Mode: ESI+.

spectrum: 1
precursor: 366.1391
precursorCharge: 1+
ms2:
  - [138.0549, 100, "C7H8NO2+"]
  - [168.0653, 29, "C8H10NO3+ (C6H14O7 lost)"]
  - [96.0447, 16, "C5H6NO+"]
  - [126.0550, 14, "C6H8NO2+"]
  - [204.0865, 13, "C8H14NO5+ (C6H10O5 lost)"]
  - [366.1394, 11, "C14H24NO10+ (precursor)"]
  - [186.0758, 10, "C8H12NO4+ (C6H12O6 lost)"]
  - [139.0582, 8]
  - [144.0656, 8, "C6H10NO3+"]
  - [98.0603, 4, "C5H8NO+"]
  - [61.0292, 3]
  - [97.0291, 3]
  - [84.9601, 3]
Annotation: Tentatively Gal.beta.1-4GlcNAc, CC(=O)NC1C(O)OC(CO)C(OC2OC(CO)C(O)C(O)C2O)C1O or a related isomer (C14H25NO11, [M+H-H2O]+). RT 360 s.
Structure candidates for C14H25NO11 [M+H-H2O]+, most likely first: Gal.beta.1-4GlcNAc, CC(=O)NC1C(O)OC(CO)C(OC2OC(CO)C(O)C(O)C2O)C1O (52%); Glycan Lacto-N-biose, CC(=O)NC1C(O)OC(CO)C(O)C1OC1OC(CO)C(O)C(O)C1O (6%); not listed (42%)

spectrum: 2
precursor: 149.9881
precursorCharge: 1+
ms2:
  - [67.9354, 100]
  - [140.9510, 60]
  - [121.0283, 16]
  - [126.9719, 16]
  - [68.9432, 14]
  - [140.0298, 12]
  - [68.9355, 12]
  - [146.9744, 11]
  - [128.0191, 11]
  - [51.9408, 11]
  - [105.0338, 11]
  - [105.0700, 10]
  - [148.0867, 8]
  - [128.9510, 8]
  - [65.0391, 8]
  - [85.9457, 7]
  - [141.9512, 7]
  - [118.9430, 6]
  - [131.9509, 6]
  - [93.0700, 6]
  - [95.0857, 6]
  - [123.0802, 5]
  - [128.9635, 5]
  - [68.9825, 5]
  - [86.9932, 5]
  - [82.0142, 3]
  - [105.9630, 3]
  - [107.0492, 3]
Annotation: Likely inorganic or metal-containing ion. A better scan would help confirm this. RT 360 s.

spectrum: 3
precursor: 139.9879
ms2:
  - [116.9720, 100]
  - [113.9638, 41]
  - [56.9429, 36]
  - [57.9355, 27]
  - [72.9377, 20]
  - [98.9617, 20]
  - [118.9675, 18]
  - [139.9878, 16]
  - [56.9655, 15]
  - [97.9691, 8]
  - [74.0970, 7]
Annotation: Likely inorganic or metal-containing ion. RT 360 s.

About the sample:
Instrument: Q Exactive
Study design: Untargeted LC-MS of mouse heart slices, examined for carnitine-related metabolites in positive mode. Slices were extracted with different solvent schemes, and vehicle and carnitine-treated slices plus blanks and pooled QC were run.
Run type: blank
Method: C8 column, positive mode, Q Exactive
Dataset: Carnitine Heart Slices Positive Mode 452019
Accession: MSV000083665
